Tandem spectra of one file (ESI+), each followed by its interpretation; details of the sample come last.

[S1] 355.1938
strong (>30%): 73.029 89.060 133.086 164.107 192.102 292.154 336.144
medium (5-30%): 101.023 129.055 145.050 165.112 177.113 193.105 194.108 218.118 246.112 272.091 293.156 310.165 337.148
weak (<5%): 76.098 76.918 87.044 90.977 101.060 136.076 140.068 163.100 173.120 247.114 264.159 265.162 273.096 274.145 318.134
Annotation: Ion formula probably C15H31O9+. A better scan would help confirm this. Some main peaks are unassigned, so the spectrum may be mixed. RT = 0.8 min

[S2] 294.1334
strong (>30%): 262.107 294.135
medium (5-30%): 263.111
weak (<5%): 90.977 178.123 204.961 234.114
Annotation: Assigned ions: 262.107 C14H16NO4+, 178.123 C11H16NO+. Ion C15H20NO5+, likely [M+H]+ of C15H19NO5; structure open. RT = 0.9 min

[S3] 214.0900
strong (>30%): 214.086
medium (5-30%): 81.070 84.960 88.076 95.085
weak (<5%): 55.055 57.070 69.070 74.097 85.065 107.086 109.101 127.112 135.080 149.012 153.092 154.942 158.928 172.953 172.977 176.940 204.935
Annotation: Small ions: 109.101 C8H13+, 107.086 C8H11+, 95.085 C7H11+, 88.076 C4H10NO+, 81.070 C6H9+, 74.097 C4H12N+, 69.070 C5H9+, 57.070 C4H9+. RT = 1.2 min

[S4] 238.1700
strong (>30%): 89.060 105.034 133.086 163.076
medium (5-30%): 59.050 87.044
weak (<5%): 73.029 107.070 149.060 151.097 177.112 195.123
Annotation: Small ions: 59.050 C3H7O+. RT = 1.6 min

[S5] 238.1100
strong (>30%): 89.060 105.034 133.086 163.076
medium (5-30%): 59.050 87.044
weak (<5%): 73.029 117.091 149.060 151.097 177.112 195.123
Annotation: Tentative formulas, best first: C9H20NO4S+ (score 0.54, explains 78%). If C9H20NO4S+: peaks explained: 133.086 C6H13O3+, 105.034 C7H5O+, 89.060 C4H9O2+. RT = 1.8 min

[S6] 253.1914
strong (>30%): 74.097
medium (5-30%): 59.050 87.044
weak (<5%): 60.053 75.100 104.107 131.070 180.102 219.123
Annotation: Tentative formulas, best first: C14H25N2O2+ (score 0.82, explains 76%). If C14H25N2O2+: peaks explained: 87.044 C4H7O2+, 74.097 C4H12N+. RT = 2.1 min

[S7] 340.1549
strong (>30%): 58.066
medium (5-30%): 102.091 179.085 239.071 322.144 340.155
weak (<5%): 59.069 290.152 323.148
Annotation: Ion formula C20H22NO4+; adduct and structure open. A better scan would help confirm this. RT = 2.3 min

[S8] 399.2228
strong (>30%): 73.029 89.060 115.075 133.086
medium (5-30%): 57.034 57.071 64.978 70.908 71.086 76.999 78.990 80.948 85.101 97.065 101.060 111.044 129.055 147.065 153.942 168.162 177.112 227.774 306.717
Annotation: Fragment formulas: 133.086 C6H13O3+, 89.060 C4H9O2+, 73.029 C3H5O2+. Ion C17H35O10+, likely [M+H]+ of C17H34O10; structure open. RT = 2.5 min.
Possible structures for C17H34O10 [M+H]+ (probability): O=COCCOCCOCCOCCOCCOCCOCCOCCO (in silico) 0.17 | O=C(O)CCOCCOCCOCCOCCOCCOCCOCCO 0.15 | none of these 0.68

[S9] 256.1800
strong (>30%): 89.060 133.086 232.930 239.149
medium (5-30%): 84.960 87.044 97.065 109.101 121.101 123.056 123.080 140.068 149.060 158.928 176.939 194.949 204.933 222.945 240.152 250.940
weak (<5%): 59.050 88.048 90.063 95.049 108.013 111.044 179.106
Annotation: Small ions: 121.101 C9H13+, 109.101 C8H13+. RT = 2.5 min

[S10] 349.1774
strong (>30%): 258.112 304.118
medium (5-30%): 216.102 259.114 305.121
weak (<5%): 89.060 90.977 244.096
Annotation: Tentative formulas, best first: C18H25N2O5+ (score 0.10, explains 69%). RT = 2.8 min

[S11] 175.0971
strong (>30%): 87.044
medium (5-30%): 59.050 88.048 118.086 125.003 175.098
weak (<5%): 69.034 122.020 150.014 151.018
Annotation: Ion formula probably C8H15O4+. This spectrum alone may not be enough to confirm it. RT = 3.1 min

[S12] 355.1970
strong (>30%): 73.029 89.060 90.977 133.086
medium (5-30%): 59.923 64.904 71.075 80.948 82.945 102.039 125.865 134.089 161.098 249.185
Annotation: Tentative formulas, best first: C15H31O9+ (score 0.35, explains 47%). Small ions: 89.060 C4H9O2+, 73.029 C3H5O2+. RT = 3.1 min

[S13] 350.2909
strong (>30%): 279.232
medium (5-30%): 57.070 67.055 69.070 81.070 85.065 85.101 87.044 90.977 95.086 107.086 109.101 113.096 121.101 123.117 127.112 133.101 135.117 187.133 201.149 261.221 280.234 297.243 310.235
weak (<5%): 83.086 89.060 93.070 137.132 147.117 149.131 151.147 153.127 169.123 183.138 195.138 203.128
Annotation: Ion C18H40NO5+, likely [M+NH4]+ of C18H36O5; structure open. Likely class: Fatty Acyls. RT = 3.4 min

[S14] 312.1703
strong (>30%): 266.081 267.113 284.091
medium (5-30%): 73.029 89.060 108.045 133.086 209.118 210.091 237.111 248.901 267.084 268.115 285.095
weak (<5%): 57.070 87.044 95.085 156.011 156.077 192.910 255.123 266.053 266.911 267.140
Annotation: Mass differences fit C2H7N to 267.113. Small ions: 89.060 C4H9O2+, 73.029 C3H5O2+. RT = 3.5 min

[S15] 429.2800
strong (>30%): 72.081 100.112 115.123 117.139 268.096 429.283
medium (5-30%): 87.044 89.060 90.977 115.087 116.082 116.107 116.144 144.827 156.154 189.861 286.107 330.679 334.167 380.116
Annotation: Small ions: 117.139 C6H17N2+, 116.144 C7H18N+, 115.123 C6H15N2+, 115.087 C5H11N2O+, 100.112 C6H14N+, 89.060 C4H9O2+, 87.044 C4H7O2+, 72.081 C4H10N+. RT = 3.6 min

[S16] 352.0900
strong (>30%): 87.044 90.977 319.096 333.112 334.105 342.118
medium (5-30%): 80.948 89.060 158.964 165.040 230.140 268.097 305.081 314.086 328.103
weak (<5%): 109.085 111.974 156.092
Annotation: Small ions: 89.060 C4H9O2+, 87.044 C4H7O2+. RT = 3.6 min

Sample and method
Organism or sample type: Homo sapiens
Mass spectrometer: Q Exactive
Sample: extract: ethanol-water (9:1); method: C18 reverse phase, positive ESI, Q Exactive; run type: standard
Keywords: SEED, untargeted metabolomics, fecal
